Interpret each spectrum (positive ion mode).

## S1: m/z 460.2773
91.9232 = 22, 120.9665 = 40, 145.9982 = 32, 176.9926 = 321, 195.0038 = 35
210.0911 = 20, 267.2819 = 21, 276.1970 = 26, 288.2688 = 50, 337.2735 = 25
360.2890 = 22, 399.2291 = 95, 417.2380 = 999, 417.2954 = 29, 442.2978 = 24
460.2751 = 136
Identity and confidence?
A weak lead: LPE O-16:1, C21H44NO6P, [M+Na]+. Estimated probability 0.53. It comes off at 572 s.
Assigned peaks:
- 176.9926: C3H7NaO5P+
- 288.2688: C20H34N+
- 399.2291: C19H37NaO5P+
- 417.2380: C19H39NaO6P+

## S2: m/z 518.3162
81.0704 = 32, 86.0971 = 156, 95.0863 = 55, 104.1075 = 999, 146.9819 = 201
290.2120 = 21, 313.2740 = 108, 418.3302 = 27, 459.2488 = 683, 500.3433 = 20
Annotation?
Small ions: 104.1075 C5H14NO+, 95.0863 C7H11+, 86.0971 C5H12N+. Possible markers: 104.1075 (choline), 86.0971 (leucine or isoleucine immonium). It comes off at 572 s.

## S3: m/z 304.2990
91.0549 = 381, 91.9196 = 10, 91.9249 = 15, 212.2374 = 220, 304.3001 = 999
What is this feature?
Tentative composition C21H38N+. Likely class: Benzene and substituted derivatives. Estimated probability 0.86. It comes off at 574 s.
Assigned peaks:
- 91.0549: C7H7+
- 212.2374: C14H30N+
- 304.3001: C21H38N+ precursor

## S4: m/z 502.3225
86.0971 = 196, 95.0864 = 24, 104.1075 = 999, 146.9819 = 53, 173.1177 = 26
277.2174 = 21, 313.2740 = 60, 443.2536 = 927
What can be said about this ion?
Small ions: 104.1075 C5H14NO+, 86.0971 C5H12N+. Possible markers: 104.1075 (choline), 86.0971 (leucine or isoleucine immonium). It comes off at 574 s.

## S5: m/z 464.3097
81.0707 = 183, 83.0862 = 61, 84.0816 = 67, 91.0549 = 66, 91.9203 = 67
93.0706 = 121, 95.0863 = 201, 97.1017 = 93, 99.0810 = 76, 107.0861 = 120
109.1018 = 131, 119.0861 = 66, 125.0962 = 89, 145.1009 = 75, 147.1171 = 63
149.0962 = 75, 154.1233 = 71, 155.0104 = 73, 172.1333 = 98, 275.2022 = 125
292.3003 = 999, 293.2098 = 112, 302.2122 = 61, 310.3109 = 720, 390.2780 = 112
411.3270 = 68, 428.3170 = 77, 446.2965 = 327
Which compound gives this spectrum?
Small ions: 154.1233 C9H16NO+, 147.1171 C11H15+, 119.0861 C9H11+, 109.1018 C8H13+, 107.0861 C8H11+, 99.0810 C6H11O+, 97.1017 C7H13+, 95.0863 C7H11+, 93.0706 C7H9+, 91.0549 C7H7+, 84.0816 C5H10N+, 83.0862 C6H11+, 81.0707 C6H9+. It comes off at 582 s.

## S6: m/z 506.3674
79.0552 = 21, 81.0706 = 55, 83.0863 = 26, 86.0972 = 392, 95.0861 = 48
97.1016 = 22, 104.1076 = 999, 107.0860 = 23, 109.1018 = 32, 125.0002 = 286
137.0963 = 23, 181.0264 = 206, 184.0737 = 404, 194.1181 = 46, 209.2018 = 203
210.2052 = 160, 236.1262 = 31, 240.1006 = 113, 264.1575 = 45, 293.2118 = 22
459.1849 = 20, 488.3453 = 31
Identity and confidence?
Small ions: 104.1076 C5H14NO+, 86.0972 C5H12N+, 81.0706 C6H9+. Possible markers: 104.1076 (choline). It comes off at 582 s.

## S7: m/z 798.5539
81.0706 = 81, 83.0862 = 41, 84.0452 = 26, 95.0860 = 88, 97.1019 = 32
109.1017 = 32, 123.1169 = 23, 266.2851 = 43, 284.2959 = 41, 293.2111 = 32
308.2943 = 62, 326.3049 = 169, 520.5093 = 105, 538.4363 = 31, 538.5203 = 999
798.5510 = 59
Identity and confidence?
Tentative composition C40H81NO12P+. This scan alone may not settle the call. Estimated probability 0.63. It comes off at 584 s.
Assigned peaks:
- 81.0706: C6H9+
- 83.0862: C6H11+
- 95.0860: C7H11+
- 266.2851: C18H36N+
- 284.2959: C18H38NO+
- 520.5093: C34H66NO2+
- 538.5203: C34H68NO3+
- 798.5510: C40H81NO12P+ precursor

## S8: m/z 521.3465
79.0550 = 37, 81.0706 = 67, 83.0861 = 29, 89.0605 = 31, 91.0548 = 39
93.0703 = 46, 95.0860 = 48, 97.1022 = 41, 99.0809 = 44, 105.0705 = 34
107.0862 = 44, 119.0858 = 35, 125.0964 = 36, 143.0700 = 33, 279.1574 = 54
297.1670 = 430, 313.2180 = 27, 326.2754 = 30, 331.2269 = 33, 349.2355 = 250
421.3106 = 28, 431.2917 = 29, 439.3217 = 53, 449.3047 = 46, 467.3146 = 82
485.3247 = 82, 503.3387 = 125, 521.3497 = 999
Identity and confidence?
Tentative composition C28H50NaO7+. Estimated probability 0.69. It comes off at 585 s.
Assigned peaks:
- 79.0550: C6H7+
- 81.0706: C6H9+
- 83.0861: C6H11+
- 91.0548: C7H7+
- 93.0703: C7H9+
- 95.0860: C7H11+
- 97.1022: C7H13+
- 99.0809: C6H11O+
- 105.0705: C8H9+
- 107.0862: C8H11+
- 119.0858: C9H11+
- 125.0964: C8H13O+
- 143.0700: C7H11O3+
- 279.1574: C14H24NaO4+
- 297.1670: C14H26NaO5+
- 331.2269: C19H32NaO3+
- 349.2355: C19H34NaO4+
- 503.3387: C28H48NaO6+
- 521.3497: C28H50NaO7+ precursor

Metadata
Organism or sample type: Mus musculus
Instrument: Q Exactive
This injection: method: C18 reverse phase, positive ESI, Q Exactive; material: feces; extract: methanol-water (4:1); health: healthy; treatment: iron-enriched diet (0.6% Fe); time: day 75
Project: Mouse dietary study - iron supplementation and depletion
